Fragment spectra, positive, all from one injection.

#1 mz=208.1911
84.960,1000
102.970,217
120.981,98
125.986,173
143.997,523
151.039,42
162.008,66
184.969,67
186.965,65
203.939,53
Tentative composition C10H26NO3+. The call may need more than this one scan. Some main peaks are unassigned, so the spectrum may be mixed. Eluted at 2.5 min.

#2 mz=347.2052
163.073,1000
164.077,98
177.089,152
207.099,72 (C7H15N2O5+)
209.115,81 (C7H17N2O5+)
239.125,456
240.128,84
Tentatively COCNc1nc(N(COC)COC)nc(N(COC)COC)n1 (C13H26N6O5, [M+H]+). Class: Triazines. Eluted at 2.9 min.
Possible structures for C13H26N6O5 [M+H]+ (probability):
- COCNc1nc(N(COC)COC)nc(N(COC)COC)n1 0.69
- other 0.31

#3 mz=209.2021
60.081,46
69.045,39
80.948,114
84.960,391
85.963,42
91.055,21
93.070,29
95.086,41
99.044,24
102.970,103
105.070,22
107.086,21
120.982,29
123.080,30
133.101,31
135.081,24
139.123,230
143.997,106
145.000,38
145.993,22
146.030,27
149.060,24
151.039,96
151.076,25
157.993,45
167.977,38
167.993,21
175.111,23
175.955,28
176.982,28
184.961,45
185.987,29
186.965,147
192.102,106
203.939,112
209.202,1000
Low-mass fragments fit 107.086 C8H11+, 93.070 C7H9+, 69.045 C3H5N2+, 60.081 C3H10N+. Eluted at 3.0 min.

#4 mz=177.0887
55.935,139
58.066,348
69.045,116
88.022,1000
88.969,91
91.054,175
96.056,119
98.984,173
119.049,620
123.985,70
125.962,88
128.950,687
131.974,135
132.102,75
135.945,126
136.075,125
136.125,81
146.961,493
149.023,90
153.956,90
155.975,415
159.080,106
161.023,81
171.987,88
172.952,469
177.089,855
Tentative composition C6H13N2O4+. The call may need more than this one scan. Some main peaks are unassigned, so the spectrum may be mixed. Eluted at 3.5 min.

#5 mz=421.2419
177.088,1000
178.092,86
207.099,769
208.102,75
253.141,50
283.151,332 (C10H23N2O7+)
284.153,45
301.161,46 (C11H21N6O4+)
329.192,21
[M+H]+ of C16H32N6O7, probably COCOCN(COC)c1nc(N(COC)COC)nc(N(COC)COC)n1. Class: Organonitrogen compounds. Eluted at 3.7 min.
Possible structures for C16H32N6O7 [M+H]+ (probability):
- COCOCN(COC)c1nc(N(COC)COC)nc(N(COC)COC)n1 0.76
- other 0.24

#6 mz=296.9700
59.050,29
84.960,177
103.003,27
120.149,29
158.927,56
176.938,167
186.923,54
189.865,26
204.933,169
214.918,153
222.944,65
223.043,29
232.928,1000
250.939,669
Reads as inorganic or metal-containing ion. Eluted at 3.7 min.

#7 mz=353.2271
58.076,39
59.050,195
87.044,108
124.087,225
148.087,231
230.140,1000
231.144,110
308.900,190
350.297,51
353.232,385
Low-mass fragments fit 87.044 C4H7O2+, 59.050 C3H7O+. Eluted at 3.8 min.

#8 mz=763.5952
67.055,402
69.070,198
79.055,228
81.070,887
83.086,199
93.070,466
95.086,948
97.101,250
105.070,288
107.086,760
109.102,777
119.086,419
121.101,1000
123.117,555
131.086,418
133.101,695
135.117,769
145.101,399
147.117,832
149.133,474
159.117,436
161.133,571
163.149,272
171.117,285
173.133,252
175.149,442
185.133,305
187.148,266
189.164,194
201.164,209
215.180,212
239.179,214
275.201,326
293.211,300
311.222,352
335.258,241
Low-mass fragments fit 97.101 C7H13+, 83.086 C6H11+, 81.070 C6H9+, 69.070 C5H9+, 67.055 C5H7+. Eluted at 4.2 min.

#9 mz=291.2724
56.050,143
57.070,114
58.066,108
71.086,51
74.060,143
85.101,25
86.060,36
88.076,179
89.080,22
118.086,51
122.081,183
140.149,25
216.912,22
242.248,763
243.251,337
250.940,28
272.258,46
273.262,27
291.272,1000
Ion C16H36NO3+, likely [M+H]+ of C16H35NO3; structure open. The selected precursor is its M+1 isotope peak. Eluted at 4.3 min.

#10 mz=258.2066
57.070,45 (C4H9+)
69.070,36
71.086,61 (C5H11+)
81.070,82 (C6H9+)
83.086,77 (C6H11+)
84.960,37
93.070,49 (C7H9+)
95.086,54 (C7H11+)
97.101,95 (C7H13+)
103.113,40
107.086,85 (C8H11+)
121.101,50 (C9H13+)
154.942,91
163.066,41
163.148,258 (C12H19+)
172.940,49
172.953,243
173.133,64 (C13H17+)
180.175,206 (C12H22N+)
181.159,79 (C12H21O+)
188.974,46
190.952,50
198.186,43 (C12H24NO+)
213.969,67
226.181,1000 (C13H24NO2+)
227.184,221
240.269,168
Ion C14H28NO3+, likely [M+H]+ of C14H27NO3; structure open. Eluted at 4.5 min.

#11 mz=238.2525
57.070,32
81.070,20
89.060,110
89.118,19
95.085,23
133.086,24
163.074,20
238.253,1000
Low-mass fragments fit 57.070 C4H9+. Eluted at 4.5 min.

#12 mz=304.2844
56.050,48 (C3H6N+)
57.070,29 (C4H9+)
58.066,44 (C3H8N+)
60.045,8
71.086,24 (C5H11+)
74.060,80 (C3H8NO+)
85.101,13 (C6H13+)
86.060,14 (C4H8NO+)
88.076,73 (C4H10NO+)
90.977,10
104.071,8
118.086,36 (C5H12NO2+)
122.081,85 (C4H12NO3+)
256.263,319 (C16H34NO+)
257.267,81
286.273,21 (C17H36NO2+)
304.284,1000 (C17H38NO3+ (precursor))
[M+H]+ of C17H37NO3; a weak lead is N,N-bis(2-hydroxyethyl)tridecan-1-amine oxide, CCCCCCCCCCCCC[N+]([O-])(CCO)CCO or something close to it. Class: Organonitrogen compounds. Eluted at 4.6 min.
Possible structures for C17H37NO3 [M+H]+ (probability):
- N,N-bis(2-hydroxyethyl)tridecan-1-amine oxide, CCCCCCCCCCCCC[N+]([O-])(CCO)CCO 0.55
- other 0.45

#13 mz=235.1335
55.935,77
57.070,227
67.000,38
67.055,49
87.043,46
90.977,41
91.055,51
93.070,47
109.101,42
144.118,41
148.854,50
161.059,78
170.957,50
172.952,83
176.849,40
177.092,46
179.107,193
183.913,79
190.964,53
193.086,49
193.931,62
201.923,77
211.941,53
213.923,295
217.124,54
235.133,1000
Tentative composition C14H19O3+. Eluted at 4.7 min.

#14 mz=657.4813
57.034,45 (C3H5O+)
58.961,34
59.050,1000 (C3H7O+)
64.978,50
79.048,27
92.128,27
115.075,32
117.091,258 (C6H13O2+)
119.086,142 (C9H11+)
123.037,29
175.132,44 (C9H19O3+)
242.284,140
378.230,32
427.797,37
447.339,37
652.515,32
[M+H]+ of C33H68O12, probably PPG (11), CC(O)COC(C)COC(C)COC(C)COC(C)COC(C)COC(C)COC(C)COC(C)COC(C)COC(C)CO. Eluted at 4.8 min.
Possible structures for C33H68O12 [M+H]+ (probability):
- PPG (11), CC(O)COC(C)COC(C)COC(C)COC(C)COC(C)COC(C)COC(C)COC(C)COC(C)COC(C)CO 0.75
- other 0.25

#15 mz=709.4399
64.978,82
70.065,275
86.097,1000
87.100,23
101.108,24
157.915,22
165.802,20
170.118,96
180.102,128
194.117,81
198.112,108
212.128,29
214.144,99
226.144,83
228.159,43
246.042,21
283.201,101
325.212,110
Low-mass fragments fit 86.097 C5H12N+, 70.065 C4H8N+. Eluted at 4.9 min.

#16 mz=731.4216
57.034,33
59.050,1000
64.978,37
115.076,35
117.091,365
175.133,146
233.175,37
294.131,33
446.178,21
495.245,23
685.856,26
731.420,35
Low-mass fragments fit 59.050 C3H7O+. Ranked ion formulas (unconfirmed): C37H63O14+ 0.17. Eluted at 5.0 min.

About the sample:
Organism: Philinopsis speciosa
MS platform: Q Exactive
Preparation in this study: C18 reversed-phase UHPLC, Thermo Q Exactive, positive mode LC-MS/MS.
Method: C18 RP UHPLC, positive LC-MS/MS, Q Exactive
Data set: Kulomo-related molecule 94NPD1
